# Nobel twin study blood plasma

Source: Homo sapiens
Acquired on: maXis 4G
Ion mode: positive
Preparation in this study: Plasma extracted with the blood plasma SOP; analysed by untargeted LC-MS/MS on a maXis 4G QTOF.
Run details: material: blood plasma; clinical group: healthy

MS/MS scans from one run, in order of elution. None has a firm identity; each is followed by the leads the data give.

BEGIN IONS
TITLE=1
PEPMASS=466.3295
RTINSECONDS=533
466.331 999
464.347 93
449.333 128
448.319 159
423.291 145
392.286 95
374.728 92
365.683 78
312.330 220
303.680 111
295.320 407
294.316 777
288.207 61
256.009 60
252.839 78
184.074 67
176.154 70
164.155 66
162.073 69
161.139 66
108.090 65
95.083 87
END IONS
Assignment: Probably LPE O-18:1, C23H48NO6P, as [M+H]+.

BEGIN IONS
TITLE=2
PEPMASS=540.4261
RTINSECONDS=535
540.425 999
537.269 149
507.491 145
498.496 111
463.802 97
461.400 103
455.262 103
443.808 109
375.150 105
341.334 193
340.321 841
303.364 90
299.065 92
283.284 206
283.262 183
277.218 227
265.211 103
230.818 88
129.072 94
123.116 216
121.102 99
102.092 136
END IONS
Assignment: Tentative composition C31H58NO6+.

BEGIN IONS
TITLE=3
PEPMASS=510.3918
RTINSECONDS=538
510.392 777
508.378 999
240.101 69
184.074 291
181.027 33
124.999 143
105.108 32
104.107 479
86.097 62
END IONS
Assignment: Composition C26H57NO6P+; not identified further.

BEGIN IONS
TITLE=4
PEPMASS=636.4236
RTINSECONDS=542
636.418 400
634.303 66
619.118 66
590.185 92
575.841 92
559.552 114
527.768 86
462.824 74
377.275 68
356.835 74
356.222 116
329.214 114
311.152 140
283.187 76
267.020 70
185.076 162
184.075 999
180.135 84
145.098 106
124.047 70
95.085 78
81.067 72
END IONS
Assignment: Tentatively the lipid PS O-26:1 (C32H62NO9P, [M+H]+).
Fragment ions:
95.085 C7H11+
184.075 C12H10NO+
311.152 C19H21NO3+•
329.214 C24H27N+•
636.418 C32H63NO9P+ (precursor)

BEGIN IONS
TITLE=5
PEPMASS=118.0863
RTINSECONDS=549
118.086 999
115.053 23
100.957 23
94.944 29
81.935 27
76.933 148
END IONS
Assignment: Composition C5H12NO2+; not identified further.

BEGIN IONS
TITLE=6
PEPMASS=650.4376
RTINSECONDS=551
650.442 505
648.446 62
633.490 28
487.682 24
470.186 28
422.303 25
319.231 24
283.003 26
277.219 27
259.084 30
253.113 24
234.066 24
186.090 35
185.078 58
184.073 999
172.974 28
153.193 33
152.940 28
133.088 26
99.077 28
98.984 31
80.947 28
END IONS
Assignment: Tentatively the lipid PC 25:1;O (C33H64NO9P, [M+H]+). This scan alone may not settle the call.
Fragment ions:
184.073 C5H15NO4P+
650.442 C33H65NO9P+ (precursor)

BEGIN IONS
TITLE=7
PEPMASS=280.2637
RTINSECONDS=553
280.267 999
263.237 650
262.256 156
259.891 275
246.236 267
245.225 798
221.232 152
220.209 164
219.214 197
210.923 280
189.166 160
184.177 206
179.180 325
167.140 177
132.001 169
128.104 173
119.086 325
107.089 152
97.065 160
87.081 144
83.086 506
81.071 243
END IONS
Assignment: Mass differences fit NH3 to 263.237. By mass alone: 97.065 C6H9O+, 87.081 C5H11O+, 83.086 C6H11+.

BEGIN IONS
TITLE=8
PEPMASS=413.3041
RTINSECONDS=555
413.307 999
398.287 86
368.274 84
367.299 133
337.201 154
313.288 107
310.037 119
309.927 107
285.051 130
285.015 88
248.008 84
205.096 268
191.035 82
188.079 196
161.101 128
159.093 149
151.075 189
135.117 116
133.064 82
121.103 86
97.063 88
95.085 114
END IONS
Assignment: Composition C27H41O3+; not identified further. This scan alone may not settle the call.

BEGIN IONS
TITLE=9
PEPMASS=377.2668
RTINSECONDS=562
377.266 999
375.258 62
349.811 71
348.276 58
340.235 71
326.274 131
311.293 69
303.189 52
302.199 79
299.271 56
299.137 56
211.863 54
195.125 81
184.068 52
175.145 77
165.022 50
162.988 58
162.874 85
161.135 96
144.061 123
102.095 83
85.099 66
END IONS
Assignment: Composition C21H38NaO4+; not identified further. This ion alone may not settle the call.

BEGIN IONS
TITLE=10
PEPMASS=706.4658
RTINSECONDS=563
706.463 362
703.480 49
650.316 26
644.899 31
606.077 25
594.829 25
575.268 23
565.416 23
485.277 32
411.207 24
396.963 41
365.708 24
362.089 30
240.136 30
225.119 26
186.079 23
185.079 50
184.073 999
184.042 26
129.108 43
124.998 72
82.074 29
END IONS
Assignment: Likely formula C36H68NO10P ([M+H]+, ion C36H69NO10P+).
Fragment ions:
184.073 C5H15NO4P+
706.463 C36H69NO10P+ (precursor)

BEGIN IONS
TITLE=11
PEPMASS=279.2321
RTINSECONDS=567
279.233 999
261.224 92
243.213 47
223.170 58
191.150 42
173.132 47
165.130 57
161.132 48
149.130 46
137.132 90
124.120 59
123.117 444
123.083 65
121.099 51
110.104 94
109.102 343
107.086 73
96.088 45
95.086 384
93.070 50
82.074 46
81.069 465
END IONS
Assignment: Probably FA 18:3, C18H30O2, as [M+H]+.
Fragment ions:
81.069 C6H9+
93.070 C7H9+
95.086 C7H11+
107.086 C8H11+
109.102 C8H13+
123.117 C9H15+
137.132 C10H17+
161.132 C12H17+
223.170 C14H23O2+ loss of C4H8
279.233 C18H31O2+ (precursor)

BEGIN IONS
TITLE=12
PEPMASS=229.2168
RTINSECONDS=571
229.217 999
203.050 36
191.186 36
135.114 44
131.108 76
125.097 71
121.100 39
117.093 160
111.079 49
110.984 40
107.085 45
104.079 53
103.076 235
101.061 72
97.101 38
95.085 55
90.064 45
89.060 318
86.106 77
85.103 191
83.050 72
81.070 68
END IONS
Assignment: Composition C14H29O2+; not identified further. This scan alone may not settle the call.

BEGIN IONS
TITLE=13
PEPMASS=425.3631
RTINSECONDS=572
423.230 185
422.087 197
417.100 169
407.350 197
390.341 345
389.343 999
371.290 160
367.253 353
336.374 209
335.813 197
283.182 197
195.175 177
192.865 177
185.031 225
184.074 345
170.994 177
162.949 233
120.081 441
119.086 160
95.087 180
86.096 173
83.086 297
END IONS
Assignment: Mass differences fit 2 H2O to 389.343. By mass alone: 120.081 C8H10N+, 119.086 C9H11+, 86.096 C5H12N+.

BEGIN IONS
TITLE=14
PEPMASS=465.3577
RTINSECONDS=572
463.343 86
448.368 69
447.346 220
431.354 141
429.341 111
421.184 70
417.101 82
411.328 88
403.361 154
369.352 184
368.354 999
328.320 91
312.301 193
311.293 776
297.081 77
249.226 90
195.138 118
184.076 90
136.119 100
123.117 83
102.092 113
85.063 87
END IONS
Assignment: Tentative composition C28H49O5+.

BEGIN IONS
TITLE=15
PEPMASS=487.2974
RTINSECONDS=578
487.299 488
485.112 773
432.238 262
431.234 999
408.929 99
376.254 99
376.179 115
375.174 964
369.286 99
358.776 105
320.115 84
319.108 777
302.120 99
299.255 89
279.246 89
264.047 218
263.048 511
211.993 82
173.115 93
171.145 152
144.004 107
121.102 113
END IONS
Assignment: Tentative composition C29H44O4P+.
Ranked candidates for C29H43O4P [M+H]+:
CC(C)(C)c1cc2c(c(C(C)(C)C)c1)OP(=O)(O)Oc1c(cc(C(C)(C)C)cc1C(C)(C)C)C2, p=38%
none of these, p=62%
Fragment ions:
121.102 C9H13+
263.048 C13H12O4P+
375.174 C21H28O4P+
431.234 C25H36O4P+ loss of C4H8
487.299 C29H44O4P+ (precursor)

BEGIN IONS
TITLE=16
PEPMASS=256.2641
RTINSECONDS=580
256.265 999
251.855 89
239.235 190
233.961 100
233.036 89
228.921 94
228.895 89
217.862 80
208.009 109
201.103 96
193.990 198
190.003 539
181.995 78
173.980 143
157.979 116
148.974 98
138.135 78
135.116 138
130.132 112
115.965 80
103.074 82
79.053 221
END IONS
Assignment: Tentative composition C16H34NO+. This scan alone may not settle the call.

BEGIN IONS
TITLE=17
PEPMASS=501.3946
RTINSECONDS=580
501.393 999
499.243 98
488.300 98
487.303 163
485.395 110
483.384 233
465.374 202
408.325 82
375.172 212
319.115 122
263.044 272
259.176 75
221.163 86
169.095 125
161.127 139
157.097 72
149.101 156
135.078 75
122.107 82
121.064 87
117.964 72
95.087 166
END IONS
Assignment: Tentative composition C32H53O4+.

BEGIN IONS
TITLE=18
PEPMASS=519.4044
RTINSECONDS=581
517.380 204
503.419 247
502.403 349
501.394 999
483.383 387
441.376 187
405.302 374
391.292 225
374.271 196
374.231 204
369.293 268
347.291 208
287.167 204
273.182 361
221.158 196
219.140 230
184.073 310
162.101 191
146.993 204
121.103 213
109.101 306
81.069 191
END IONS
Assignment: Mass differences fit H2O to 501.394, 2 H2O to 483.383. By mass alone: 109.101 C8H13+, 81.069 C6H9+.

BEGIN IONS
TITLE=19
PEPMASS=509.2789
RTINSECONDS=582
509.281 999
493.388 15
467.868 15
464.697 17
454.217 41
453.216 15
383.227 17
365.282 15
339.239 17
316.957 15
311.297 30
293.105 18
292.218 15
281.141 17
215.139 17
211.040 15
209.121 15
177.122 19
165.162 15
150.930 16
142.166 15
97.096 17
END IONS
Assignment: Tentative composition C29H43NaO4P+. This ion alone may not settle the call.

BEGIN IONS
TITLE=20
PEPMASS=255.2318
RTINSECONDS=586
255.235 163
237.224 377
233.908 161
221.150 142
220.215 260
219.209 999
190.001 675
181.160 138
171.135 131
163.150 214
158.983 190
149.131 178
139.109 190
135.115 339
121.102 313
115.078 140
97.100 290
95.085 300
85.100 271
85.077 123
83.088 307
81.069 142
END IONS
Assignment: Composition C16H31O2+; not identified further. Much of the strong signal is not assigned to this ion.

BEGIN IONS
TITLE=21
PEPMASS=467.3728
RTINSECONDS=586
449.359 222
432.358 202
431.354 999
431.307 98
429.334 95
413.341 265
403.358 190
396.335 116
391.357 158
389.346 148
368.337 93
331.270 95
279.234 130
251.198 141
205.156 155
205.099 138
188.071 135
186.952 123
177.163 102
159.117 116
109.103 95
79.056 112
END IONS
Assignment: Tentative composition C28H51O5+.

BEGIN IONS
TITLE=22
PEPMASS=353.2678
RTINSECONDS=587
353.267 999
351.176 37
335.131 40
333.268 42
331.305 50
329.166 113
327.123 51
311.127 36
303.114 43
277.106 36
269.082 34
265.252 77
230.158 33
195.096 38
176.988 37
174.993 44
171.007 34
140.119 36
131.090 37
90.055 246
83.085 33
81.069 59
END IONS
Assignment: Tentative composition C19H38NaO4+. This ion alone may not settle the call.
